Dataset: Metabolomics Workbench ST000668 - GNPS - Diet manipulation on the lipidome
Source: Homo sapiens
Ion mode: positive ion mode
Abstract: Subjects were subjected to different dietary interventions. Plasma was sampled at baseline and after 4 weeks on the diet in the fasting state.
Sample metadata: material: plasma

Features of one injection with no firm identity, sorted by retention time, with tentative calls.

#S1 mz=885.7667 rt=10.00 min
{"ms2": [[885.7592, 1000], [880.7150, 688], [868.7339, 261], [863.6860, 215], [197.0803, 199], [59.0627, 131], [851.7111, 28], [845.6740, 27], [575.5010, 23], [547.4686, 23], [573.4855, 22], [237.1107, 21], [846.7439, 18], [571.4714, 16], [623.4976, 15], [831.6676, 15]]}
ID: Tentative composition C55H101N2O6+. Another ion of the same compound would help confirm this.

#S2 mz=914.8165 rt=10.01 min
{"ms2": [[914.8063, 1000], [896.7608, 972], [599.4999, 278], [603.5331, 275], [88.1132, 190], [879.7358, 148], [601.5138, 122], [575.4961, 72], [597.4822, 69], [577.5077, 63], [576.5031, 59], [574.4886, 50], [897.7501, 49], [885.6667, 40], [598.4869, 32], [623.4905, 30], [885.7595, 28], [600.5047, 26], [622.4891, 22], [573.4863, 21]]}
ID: The ion is C58H108NO6+. This scan alone may not settle the call.

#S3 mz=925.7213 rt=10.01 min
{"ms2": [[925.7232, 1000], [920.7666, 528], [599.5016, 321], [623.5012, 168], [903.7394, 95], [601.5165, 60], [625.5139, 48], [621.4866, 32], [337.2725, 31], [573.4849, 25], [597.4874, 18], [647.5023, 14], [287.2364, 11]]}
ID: The ion is C59H98NaO6+.

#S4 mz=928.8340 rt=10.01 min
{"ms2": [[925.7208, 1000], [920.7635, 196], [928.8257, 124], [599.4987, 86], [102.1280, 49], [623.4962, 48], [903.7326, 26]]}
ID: The ion is C59H110NO6+. This scan alone may not settle the call. Some main peaks are unassigned, so the spectrum may be mixed.

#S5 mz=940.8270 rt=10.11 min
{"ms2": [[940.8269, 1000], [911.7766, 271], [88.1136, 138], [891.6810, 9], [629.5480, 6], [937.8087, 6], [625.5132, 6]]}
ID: Tentative composition C60H110NO6+. This scan alone may not settle the call.

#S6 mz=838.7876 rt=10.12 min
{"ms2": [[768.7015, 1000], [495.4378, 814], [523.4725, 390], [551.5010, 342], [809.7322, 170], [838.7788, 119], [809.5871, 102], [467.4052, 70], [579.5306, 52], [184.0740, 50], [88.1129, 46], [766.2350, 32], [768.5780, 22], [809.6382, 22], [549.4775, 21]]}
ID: Tentative composition C52H104NO6+. Likely class: Glycerolipids.
Peak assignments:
  m/z 495.4378 C31H59O4+
  m/z 523.4725 C33H63O4+
  m/z 551.5010 C35H67O4+
  m/z 579.5306 C37H71O4+
  m/z 768.7015 C47H94NO6+
  m/z 838.7788 precursor

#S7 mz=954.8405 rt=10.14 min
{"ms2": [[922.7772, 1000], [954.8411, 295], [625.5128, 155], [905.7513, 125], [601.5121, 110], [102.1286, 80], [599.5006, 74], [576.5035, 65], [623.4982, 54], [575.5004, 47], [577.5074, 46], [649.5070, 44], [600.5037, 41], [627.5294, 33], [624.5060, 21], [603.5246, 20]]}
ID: Tentative composition C61H112NO6+. This scan alone may not settle the call. Some main peaks are unassigned, so the spectrum may be mixed.

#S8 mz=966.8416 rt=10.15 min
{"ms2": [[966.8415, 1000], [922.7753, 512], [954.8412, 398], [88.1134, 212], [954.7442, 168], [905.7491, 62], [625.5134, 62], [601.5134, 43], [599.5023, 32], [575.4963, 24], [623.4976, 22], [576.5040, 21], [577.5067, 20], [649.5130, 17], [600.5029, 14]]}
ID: Tentative composition C62H112NO6+. This scan alone may not settle the call.

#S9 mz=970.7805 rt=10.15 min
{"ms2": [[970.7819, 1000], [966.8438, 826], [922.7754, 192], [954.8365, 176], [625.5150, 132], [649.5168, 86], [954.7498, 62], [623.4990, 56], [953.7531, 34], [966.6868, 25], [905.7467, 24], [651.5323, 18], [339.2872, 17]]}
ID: The ion is C63H104NO6+.

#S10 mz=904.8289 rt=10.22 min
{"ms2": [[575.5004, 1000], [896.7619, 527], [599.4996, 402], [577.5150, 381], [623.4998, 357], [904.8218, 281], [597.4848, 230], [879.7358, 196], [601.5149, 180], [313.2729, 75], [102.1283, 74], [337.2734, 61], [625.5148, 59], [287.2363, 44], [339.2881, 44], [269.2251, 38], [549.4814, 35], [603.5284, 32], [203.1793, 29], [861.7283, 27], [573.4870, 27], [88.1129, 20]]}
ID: Tentative composition C57H110NO6+.

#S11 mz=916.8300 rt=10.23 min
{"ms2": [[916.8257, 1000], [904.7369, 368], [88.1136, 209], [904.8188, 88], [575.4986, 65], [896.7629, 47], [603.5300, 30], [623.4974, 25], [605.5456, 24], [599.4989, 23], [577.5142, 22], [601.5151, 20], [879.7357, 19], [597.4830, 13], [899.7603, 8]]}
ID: Tentative composition C58H110NO6+.

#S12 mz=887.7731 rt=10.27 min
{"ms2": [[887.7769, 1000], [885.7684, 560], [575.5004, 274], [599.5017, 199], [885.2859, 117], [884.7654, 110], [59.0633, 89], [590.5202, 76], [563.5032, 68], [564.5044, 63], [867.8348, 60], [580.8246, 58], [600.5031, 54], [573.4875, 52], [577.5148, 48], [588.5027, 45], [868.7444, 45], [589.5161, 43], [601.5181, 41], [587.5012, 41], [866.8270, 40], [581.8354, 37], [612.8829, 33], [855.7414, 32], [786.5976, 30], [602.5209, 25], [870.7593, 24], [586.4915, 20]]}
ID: Tentative composition C55H103N2O6+. Another ion of the same compound would help confirm this.

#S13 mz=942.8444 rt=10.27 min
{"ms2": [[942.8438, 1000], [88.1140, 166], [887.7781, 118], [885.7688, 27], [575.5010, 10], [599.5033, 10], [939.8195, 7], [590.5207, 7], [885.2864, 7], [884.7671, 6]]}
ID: Tentative composition C60H112NO6+.

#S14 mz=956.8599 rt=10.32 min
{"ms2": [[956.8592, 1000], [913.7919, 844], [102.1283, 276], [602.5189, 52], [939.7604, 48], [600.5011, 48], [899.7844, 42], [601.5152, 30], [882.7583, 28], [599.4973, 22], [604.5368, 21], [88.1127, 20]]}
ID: Tentative composition C61H114NO6+. This scan alone may not settle the call.

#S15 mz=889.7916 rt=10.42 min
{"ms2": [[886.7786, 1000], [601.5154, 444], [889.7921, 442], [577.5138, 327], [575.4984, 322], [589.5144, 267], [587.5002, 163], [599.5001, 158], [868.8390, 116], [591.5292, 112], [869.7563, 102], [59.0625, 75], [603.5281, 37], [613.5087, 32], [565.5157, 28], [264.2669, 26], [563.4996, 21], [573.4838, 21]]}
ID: Tentative composition C55H105N2O6+. Another ion of the same compound would help confirm this.
Peak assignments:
  m/z 575.4984 C32H67N2O6+
  m/z 577.5138 C32H69N2O6+
  m/z 591.5292 C33H71N2O6+
  m/z 599.5001 C34H67N2O6+
  m/z 889.7921 precursor

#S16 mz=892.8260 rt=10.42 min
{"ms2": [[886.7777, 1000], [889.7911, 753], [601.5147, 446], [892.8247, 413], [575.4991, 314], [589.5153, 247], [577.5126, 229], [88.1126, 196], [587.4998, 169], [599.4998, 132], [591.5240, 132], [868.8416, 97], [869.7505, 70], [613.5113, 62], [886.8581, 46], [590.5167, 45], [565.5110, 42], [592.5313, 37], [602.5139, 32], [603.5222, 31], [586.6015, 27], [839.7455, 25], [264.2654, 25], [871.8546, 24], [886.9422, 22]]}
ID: Tentative composition C56H110NO6+. This scan alone may not settle the call. Some main peaks are unassigned, so the spectrum may be mixed.

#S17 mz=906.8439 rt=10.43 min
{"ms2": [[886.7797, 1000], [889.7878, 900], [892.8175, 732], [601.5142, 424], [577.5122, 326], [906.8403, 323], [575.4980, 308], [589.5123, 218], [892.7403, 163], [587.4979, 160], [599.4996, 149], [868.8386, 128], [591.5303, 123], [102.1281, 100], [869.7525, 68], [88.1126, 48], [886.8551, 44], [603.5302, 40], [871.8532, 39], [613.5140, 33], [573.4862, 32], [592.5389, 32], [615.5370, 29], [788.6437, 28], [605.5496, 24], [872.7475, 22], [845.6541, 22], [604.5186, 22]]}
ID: Tentative composition C57H112NO6+. This scan alone may not settle the call. Some main peaks are unassigned, so the spectrum may be mixed.

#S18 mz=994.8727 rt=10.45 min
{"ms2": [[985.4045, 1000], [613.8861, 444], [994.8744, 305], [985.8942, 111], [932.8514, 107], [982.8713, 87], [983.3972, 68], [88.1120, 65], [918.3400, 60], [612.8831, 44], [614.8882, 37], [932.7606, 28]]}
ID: Tentative composition C64H116NO6+. This scan alone may not settle the call. Some main peaks are unassigned, so the spectrum may be mixed.

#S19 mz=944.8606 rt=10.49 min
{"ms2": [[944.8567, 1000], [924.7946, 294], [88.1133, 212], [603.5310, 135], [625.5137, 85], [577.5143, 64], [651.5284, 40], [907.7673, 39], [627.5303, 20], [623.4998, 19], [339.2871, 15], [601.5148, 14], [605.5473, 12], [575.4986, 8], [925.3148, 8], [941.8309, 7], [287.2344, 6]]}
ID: The ion is C60H114NO6+.
